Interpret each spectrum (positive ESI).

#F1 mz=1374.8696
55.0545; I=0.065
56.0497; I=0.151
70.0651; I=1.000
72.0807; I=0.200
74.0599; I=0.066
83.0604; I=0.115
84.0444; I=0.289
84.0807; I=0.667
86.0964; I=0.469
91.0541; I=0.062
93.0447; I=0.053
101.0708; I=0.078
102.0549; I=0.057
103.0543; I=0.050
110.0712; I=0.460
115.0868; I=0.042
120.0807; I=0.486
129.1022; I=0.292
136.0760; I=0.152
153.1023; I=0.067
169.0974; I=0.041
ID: Fragments with one fitting formula: 153.1023 C8H13N2O+, 136.0760 C8H10NO+, 129.1022 C6H13N2O+, 120.0807 C8H10N+, 110.0712 C5H8N3+, 103.0543 C8H7+, 102.0549 C4H8NO2+, 101.0708 C4H9N2O+, 93.0447 C5H5N2+, 91.0541 C7H7+, 86.0964 C5H12N+, 84.0807 C5H10N+, 84.0444 C4H6NO+, 83.0604 C4H7N2+, 74.0599 C3H8NO+, 72.0807 C4H10N+, 70.0651 C4H8N+, 56.0497 C3H6N+, 55.0545 C4H7+. Retention 299 s.

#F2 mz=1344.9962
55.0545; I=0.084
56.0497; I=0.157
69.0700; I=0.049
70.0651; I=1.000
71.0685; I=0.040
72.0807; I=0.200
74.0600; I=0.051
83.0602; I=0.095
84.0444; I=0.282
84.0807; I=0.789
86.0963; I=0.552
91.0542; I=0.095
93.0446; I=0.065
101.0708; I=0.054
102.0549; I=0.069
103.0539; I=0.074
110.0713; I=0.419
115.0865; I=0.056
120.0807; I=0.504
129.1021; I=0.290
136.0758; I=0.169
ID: Fragments with one fitting formula: 136.0758 C8H10NO+, 129.1021 C6H13N2O+, 120.0807 C8H10N+, 115.0865 C5H11N2O+, 110.0713 C5H8N3+, 103.0539 C8H7+, 102.0549 C4H8NO2+, 101.0708 C4H9N2O+, 93.0446 C5H5N2+, 91.0542 C7H7+, 86.0963 C5H12N+, 84.0807 C5H10N+, 84.0444 C4H6NO+, 83.0602 C4H7N2+, 74.0600 C3H8NO+, 72.0807 C4H10N+, 70.0651 C4H8N+, 56.0497 C3H6N+, 55.0545 C4H7+. Retention 298 s.

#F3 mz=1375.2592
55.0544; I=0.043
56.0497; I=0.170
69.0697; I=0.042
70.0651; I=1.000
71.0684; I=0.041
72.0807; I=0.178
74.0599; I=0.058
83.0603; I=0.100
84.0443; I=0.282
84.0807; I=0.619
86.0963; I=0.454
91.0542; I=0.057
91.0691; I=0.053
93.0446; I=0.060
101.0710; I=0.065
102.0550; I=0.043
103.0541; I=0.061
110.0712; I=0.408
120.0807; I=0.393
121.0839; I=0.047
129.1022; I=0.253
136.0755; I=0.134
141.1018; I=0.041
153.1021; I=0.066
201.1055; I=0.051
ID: Fragments with one fitting formula: 153.1021 C8H13N2O+, 136.0755 C8H10NO+, 129.1022 C6H13N2O+, 120.0807 C8H10N+, 110.0712 C5H8N3+, 103.0541 C8H7+, 101.0710 C4H9N2O+, 93.0446 C5H5N2+, 91.0542 C7H7+, 86.0963 C5H12N+, 84.0807 C5H10N+, 84.0443 C4H6NO+, 83.0603 C4H7N2+, 74.0599 C3H8NO+, 72.0807 C4H10N+, 70.0651 C4H8N+, 56.0497 C3H6N+. Retention 301 s.

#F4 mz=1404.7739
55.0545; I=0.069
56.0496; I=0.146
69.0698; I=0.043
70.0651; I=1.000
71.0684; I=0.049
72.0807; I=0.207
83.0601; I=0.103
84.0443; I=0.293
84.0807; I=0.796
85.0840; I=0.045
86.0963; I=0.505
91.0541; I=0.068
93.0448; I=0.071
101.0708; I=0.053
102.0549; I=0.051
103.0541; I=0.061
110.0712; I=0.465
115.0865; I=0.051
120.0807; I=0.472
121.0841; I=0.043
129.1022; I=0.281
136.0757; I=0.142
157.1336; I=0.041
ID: Fragments with one fitting formula: 136.0757 C8H10NO+, 129.1022 C6H13N2O+, 120.0807 C8H10N+, 115.0865 C5H11N2O+, 110.0712 C5H8N3+, 103.0541 C8H7+, 102.0549 C4H8NO2+, 101.0708 C4H9N2O+, 93.0448 C5H5N2+, 91.0541 C7H7+, 86.0963 C5H12N+, 84.0807 C5H10N+, 84.0443 C4H6NO+, 83.0601 C4H7N2+, 72.0807 C4H10N+, 70.0651 C4H8N+, 56.0496 C3H6N+, 55.0545 C4H7+. Retention 299 s.

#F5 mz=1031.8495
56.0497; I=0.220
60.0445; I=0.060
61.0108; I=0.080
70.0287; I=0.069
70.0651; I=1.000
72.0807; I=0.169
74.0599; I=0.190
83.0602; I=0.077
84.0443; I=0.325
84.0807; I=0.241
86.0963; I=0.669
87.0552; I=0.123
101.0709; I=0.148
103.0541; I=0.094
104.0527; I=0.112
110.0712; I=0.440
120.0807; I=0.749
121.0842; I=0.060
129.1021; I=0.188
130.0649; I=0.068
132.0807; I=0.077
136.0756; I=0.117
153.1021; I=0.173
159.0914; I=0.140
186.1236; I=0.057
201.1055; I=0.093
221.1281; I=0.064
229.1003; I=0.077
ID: Fragments with one fitting formula: 159.0914 C10H11N2+, 153.1021 C8H13N2O+, 136.0756 C8H10NO+, 132.0807 C9H10N+, 130.0649 C9H8N+, 129.1021 C6H13N2O+, 120.0807 C8H10N+, 110.0712 C5H8N3+, 103.0541 C8H7+, 101.0709 C4H9N2O+, 87.0552 C3H7N2O+, 86.0963 C5H12N+, 84.0807 C5H10N+, 84.0443 C4H6NO+, 83.0602 C4H7N2+, 74.0599 C3H8NO+, 72.0807 C4H10N+, 70.0651 C4H8N+, 70.0287 C3H4NO+, 60.0445 C2H6NO+, 56.0497 C3H6N+. Retention 298 s.

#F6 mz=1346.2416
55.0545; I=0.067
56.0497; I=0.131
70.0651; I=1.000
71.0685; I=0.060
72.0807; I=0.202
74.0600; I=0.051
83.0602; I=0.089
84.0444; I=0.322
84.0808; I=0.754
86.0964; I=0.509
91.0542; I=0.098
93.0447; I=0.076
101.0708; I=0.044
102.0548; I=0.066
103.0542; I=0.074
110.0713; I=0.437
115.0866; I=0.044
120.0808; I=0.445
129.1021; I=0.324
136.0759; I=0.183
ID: Fragments with one fitting formula: 136.0759 C8H10NO+, 129.1021 C6H13N2O+, 120.0808 C8H10N+, 110.0713 C5H8N3+, 103.0542 C8H7+, 102.0548 C4H8NO2+, 93.0447 C5H5N2+, 91.0542 C7H7+, 86.0964 C5H12N+, 84.0808 C5H10N+, 84.0444 C4H6NO+, 83.0602 C4H7N2+, 74.0600 C3H8NO+, 72.0807 C4H10N+, 70.0651 C4H8N+, 56.0497 C3H6N+, 55.0545 C4H7+. Retention 297 s.

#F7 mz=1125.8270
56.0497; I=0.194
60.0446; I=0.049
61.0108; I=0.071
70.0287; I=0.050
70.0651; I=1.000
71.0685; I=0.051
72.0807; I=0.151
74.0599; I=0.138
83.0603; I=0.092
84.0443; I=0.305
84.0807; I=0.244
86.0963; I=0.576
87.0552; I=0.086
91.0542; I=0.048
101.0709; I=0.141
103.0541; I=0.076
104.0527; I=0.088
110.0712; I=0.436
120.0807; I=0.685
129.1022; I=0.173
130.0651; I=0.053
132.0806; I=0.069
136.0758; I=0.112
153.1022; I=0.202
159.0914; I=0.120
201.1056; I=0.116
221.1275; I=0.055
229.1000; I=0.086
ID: Fragments with one fitting formula: 159.0914 C10H11N2+, 153.1022 C8H13N2O+, 136.0758 C8H10NO+, 132.0806 C9H10N+, 130.0651 C9H8N+, 129.1022 C6H13N2O+, 120.0807 C8H10N+, 110.0712 C5H8N3+, 103.0541 C8H7+, 101.0709 C4H9N2O+, 87.0552 C3H7N2O+, 86.0963 C5H12N+, 84.0807 C5H10N+, 84.0443 C4H6NO+, 83.0603 C4H7N2+, 74.0599 C3H8NO+, 72.0807 C4H10N+, 70.0651 C4H8N+, 56.0497 C3H6N+. Retention 298 s.

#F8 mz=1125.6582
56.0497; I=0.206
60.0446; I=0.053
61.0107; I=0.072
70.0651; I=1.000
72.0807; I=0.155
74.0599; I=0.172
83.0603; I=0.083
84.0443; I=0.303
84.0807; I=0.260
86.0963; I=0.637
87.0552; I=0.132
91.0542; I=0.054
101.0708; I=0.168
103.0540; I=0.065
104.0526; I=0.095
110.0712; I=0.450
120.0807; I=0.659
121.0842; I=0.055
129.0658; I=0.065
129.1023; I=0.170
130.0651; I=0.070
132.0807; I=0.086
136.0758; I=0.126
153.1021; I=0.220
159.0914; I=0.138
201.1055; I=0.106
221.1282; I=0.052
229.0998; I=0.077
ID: Fragments with one fitting formula: 159.0914 C10H11N2+, 153.1021 C8H13N2O+, 136.0758 C8H10NO+, 132.0807 C9H10N+, 130.0651 C9H8N+, 129.1023 C6H13N2O+, 129.0658 C5H9N2O2+, 120.0807 C8H10N+, 110.0712 C5H8N3+, 103.0540 C8H7+, 101.0708 C4H9N2O+, 91.0542 C7H7+, 87.0552 C3H7N2O+, 86.0963 C5H12N+, 84.0807 C5H10N+, 84.0443 C4H6NO+, 83.0603 C4H7N2+, 74.0599 C3H8NO+, 72.0807 C4H10N+, 70.0651 C4H8N+, 60.0446 C2H6NO+, 56.0497 C3H6N+. Retention 300 s.

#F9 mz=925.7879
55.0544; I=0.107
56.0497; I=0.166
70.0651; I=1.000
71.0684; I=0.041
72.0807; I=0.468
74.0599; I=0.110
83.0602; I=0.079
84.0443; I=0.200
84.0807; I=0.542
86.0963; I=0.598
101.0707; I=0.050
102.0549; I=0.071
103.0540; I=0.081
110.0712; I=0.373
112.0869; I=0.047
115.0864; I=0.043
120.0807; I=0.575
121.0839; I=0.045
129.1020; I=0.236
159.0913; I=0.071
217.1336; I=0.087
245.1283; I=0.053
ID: Fragments with one fitting formula: 159.0913 C10H11N2+, 129.1020 C6H13N2O+, 120.0807 C8H10N+, 110.0712 C5H8N3+, 103.0540 C8H7+, 102.0549 C4H8NO2+, 86.0963 C5H12N+, 84.0807 C5H10N+, 84.0443 C4H6NO+, 83.0602 C4H7N2+, 74.0599 C3H8NO+, 72.0807 C4H10N+, 70.0651 C4H8N+, 56.0497 C3H6N+, 55.0544 C4H7+. Retention 300 s.

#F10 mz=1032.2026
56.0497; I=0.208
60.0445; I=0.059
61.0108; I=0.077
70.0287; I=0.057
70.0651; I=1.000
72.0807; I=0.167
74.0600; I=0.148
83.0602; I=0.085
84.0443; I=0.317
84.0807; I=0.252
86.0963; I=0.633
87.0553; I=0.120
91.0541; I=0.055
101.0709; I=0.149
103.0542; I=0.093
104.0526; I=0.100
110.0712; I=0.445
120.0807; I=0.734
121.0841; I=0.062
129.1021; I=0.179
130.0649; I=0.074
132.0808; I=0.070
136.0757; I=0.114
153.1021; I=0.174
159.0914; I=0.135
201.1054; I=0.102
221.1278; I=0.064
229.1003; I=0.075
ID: Fragments with one fitting formula: 159.0914 C10H11N2+, 153.1021 C8H13N2O+, 136.0757 C8H10NO+, 132.0808 C9H10N+, 130.0649 C9H8N+, 129.1021 C6H13N2O+, 120.0807 C8H10N+, 110.0712 C5H8N3+, 103.0542 C8H7+, 101.0709 C4H9N2O+, 91.0541 C7H7+, 87.0553 C3H7N2O+, 86.0963 C5H12N+, 84.0807 C5H10N+, 84.0443 C4H6NO+, 83.0602 C4H7N2+, 74.0600 C3H8NO+, 72.0807 C4H10N+, 70.0651 C4H8N+, 70.0287 C3H4NO+, 60.0445 C2H6NO+, 56.0497 C3H6N+. Retention 297 s.

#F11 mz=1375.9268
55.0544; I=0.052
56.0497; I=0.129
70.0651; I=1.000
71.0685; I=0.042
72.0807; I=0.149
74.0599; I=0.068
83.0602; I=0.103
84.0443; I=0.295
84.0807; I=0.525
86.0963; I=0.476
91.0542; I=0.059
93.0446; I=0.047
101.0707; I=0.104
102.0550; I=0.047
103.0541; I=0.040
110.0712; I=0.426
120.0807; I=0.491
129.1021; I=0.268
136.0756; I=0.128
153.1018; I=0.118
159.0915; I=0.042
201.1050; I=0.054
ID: Fragments with one fitting formula: 153.1018 C8H13N2O+, 136.0756 C8H10NO+, 129.1021 C6H13N2O+, 120.0807 C8H10N+, 110.0712 C5H8N3+, 101.0707 C4H9N2O+, 91.0542 C7H7+, 86.0963 C5H12N+, 84.0807 C5H10N+, 84.0443 C4H6NO+, 83.0602 C4H7N2+, 74.0599 C3H8NO+, 72.0807 C4H10N+, 70.0651 C4H8N+, 56.0497 C3H6N+, 55.0544 C4H7+. Retention 299 s.

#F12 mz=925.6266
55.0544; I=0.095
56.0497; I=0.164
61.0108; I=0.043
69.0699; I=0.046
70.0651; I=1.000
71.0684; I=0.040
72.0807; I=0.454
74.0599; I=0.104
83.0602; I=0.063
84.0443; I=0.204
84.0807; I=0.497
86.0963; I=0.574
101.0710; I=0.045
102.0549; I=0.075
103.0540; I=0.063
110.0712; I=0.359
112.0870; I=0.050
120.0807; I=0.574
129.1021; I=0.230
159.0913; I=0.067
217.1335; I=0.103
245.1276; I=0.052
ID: Fragments with one fitting formula: 159.0913 C10H11N2+, 129.1021 C6H13N2O+, 120.0807 C8H10N+, 112.0870 C5H10N3+, 110.0712 C5H8N3+, 103.0540 C8H7+, 102.0549 C4H8NO2+, 86.0963 C5H12N+, 84.0807 C5H10N+, 84.0443 C4H6NO+, 83.0602 C4H7N2+, 74.0599 C3H8NO+, 72.0807 C4H10N+, 70.0651 C4H8N+, 56.0497 C3H6N+, 55.0544 C4H7+. Retention 300 s.

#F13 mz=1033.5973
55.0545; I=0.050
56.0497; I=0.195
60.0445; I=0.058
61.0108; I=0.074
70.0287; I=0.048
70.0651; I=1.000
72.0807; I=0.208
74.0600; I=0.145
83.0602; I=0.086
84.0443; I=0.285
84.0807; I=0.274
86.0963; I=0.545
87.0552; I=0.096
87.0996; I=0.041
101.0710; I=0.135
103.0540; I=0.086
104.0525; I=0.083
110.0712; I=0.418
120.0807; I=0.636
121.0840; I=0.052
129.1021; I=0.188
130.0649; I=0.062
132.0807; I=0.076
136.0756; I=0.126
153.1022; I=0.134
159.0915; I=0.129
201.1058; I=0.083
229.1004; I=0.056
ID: Ion formula probably C52H91N2O14S2+. The selected precursor is its M+2 isotope peak. Retention 301 s.

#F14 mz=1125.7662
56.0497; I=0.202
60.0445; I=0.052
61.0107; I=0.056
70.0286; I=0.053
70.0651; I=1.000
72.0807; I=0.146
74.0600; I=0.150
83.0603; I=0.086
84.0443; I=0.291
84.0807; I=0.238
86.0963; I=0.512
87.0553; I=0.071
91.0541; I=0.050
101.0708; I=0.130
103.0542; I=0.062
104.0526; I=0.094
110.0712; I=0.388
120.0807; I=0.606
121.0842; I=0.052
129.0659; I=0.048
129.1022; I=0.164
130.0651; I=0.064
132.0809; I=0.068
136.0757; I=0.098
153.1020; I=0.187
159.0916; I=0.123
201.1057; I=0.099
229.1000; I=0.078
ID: Fragments with one fitting formula: 159.0916 C10H11N2+, 153.1020 C8H13N2O+, 136.0757 C8H10NO+, 132.0809 C9H10N+, 130.0651 C9H8N+, 129.1022 C6H13N2O+, 120.0807 C8H10N+, 110.0712 C5H8N3+, 103.0542 C8H7+, 101.0708 C4H9N2O+, 91.0541 C7H7+, 87.0553 C3H7N2O+, 86.0963 C5H12N+, 84.0807 C5H10N+, 84.0443 C4H6NO+, 83.0603 C4H7N2+, 74.0600 C3H8NO+, 72.0807 C4H10N+, 70.0651 C4H8N+, 70.0286 C3H4NO+, 60.0445 C2H6NO+, 56.0497 C3H6N+. Retention 301 s.

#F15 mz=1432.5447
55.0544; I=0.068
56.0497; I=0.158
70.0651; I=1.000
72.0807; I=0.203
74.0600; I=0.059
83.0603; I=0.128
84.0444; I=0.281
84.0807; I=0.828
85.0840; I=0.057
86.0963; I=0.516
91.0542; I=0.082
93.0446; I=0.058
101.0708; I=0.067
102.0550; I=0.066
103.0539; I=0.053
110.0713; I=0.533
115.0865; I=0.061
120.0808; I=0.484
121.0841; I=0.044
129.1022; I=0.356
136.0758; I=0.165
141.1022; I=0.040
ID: Fragments with one fitting formula: 136.0758 C8H10NO+, 129.1022 C6H13N2O+, 120.0808 C8H10N+, 115.0865 C5H11N2O+, 110.0713 C5H8N3+, 103.0539 C8H7+, 102.0550 C4H8NO2+, 101.0708 C4H9N2O+, 93.0446 C5H5N2+, 91.0542 C7H7+, 86.0963 C5H12N+, 84.0807 C5H10N+, 84.0444 C4H6NO+, 83.0603 C4H7N2+, 74.0600 C3H8NO+, 72.0807 C4H10N+, 70.0651 C4H8N+, 56.0497 C3H6N+, 55.0544 C4H7+. Retention 297 s.

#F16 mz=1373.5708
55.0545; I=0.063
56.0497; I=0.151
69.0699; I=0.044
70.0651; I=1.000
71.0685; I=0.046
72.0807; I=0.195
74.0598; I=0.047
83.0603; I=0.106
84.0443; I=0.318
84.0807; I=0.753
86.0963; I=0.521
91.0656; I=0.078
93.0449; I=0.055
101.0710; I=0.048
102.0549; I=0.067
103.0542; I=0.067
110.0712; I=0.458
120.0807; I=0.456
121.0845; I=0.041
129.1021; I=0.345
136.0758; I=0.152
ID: Fragments with one fitting formula: 136.0758 C8H10NO+, 129.1021 C6H13N2O+, 120.0807 C8H10N+, 110.0712 C5H8N3+, 103.0542 C8H7+, 102.0549 C4H8NO2+, 93.0449 C5H5N2+, 86.0963 C5H12N+, 84.0807 C5H10N+, 84.0443 C4H6NO+, 83.0603 C4H7N2+, 72.0807 C4H10N+, 70.0651 C4H8N+, 56.0497 C3H6N+, 55.0545 C4H7+. Retention 298 s.

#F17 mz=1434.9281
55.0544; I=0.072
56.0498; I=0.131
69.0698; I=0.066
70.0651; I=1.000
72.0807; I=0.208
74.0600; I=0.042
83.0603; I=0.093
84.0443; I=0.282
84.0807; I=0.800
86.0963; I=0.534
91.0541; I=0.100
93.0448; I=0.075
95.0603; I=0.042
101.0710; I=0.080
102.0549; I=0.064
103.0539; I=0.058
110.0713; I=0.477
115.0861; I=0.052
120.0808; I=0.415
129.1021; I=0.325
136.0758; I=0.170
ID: Fragments with one fitting formula: 136.0758 C8H10NO+, 129.1021 C6H13N2O+, 120.0808 C8H10N+, 115.0861 C5H11N2O+, 110.0713 C5H8N3+, 103.0539 C8H7+, 102.0549 C4H8NO2+, 101.0710 C4H9N2O+, 93.0448 C5H5N2+, 91.0541 C7H7+, 86.0963 C5H12N+, 84.0807 C5H10N+, 84.0443 C4H6NO+, 83.0603 C4H7N2+, 72.0807 C4H10N+, 70.0651 C4H8N+, 69.0698 C5H9+, 56.0498 C3H6N+, 55.0544 C4H7+. Retention 300 s.

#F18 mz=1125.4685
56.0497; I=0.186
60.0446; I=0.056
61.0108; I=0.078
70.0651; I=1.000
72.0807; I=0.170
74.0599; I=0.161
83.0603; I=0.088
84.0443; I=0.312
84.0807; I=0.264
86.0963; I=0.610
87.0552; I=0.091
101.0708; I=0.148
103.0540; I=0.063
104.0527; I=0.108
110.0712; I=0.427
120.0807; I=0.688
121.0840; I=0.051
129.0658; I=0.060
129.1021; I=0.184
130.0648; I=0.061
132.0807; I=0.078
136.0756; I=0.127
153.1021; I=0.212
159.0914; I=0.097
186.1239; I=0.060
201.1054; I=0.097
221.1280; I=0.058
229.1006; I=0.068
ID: Fragments with one fitting formula: 159.0914 C10H11N2+, 153.1021 C8H13N2O+, 136.0756 C8H10NO+, 132.0807 C9H10N+, 130.0648 C9H8N+, 129.1021 C6H13N2O+, 129.0658 C5H9N2O2+, 120.0807 C8H10N+, 110.0712 C5H8N3+, 103.0540 C8H7+, 101.0708 C4H9N2O+, 87.0552 C3H7N2O+, 86.0963 C5H12N+, 84.0807 C5H10N+, 84.0443 C4H6NO+, 83.0603 C4H7N2+, 74.0599 C3H8NO+, 72.0807 C4H10N+, 70.0651 C4H8N+, 60.0446 C2H6NO+, 56.0497 C3H6N+. Retention 300 s.

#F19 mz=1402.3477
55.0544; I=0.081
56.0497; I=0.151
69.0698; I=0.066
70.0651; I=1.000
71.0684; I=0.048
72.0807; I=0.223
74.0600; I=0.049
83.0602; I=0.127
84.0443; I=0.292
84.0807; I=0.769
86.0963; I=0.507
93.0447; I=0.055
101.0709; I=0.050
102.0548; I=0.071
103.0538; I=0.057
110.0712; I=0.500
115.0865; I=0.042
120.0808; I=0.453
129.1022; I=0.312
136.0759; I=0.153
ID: Fragments with one fitting formula: 136.0759 C8H10NO+, 129.1022 C6H13N2O+, 120.0808 C8H10N+, 110.0712 C5H8N3+, 103.0538 C8H7+, 102.0548 C4H8NO2+, 93.0447 C5H5N2+, 86.0963 C5H12N+, 84.0807 C5H10N+, 84.0443 C4H6NO+, 83.0602 C4H7N2+, 72.0807 C4H10N+, 70.0651 C4H8N+, 69.0698 C5H9+, 56.0497 C3H6N+, 55.0544 C4H7+. Retention 301 s.

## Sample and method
Organism or sample type: Mus musculus
MS platform: Q Exactive
Sample: extract: 70% methanol; material: kidney; genotype: wild type
Project: BAAT knockout mouse metabolome
MassIVE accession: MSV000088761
